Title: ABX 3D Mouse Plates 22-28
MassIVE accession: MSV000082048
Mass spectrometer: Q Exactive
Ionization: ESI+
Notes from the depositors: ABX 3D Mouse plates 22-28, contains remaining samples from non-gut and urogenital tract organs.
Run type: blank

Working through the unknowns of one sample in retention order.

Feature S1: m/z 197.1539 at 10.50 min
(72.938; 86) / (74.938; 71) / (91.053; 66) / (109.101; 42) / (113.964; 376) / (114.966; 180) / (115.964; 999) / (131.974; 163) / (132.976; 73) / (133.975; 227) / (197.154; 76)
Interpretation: Best ion formula, uncertain: C12H21O2+. Much of the strong signal is not assigned to this ion.

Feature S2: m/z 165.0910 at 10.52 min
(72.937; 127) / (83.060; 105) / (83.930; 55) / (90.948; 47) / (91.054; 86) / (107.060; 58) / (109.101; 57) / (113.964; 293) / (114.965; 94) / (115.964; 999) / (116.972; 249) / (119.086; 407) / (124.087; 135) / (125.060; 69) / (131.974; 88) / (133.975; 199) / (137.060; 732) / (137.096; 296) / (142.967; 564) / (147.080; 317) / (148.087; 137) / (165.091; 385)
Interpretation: C10H13O2+; most likely C10H12O2 as [M+H]+. No structure assigned.

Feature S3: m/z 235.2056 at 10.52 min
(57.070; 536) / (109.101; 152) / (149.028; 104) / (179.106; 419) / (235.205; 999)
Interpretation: Composition C16H27O+; not identified further. This scan alone may not settle the call. Estimated probability 0.97.
Fragment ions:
  m/z 235.205 C16H27O+ (precursor)
  m/z 109.101 C8H13+ loss of C8H14O
  m/z 57.070 C4H9+ loss of C12H18O
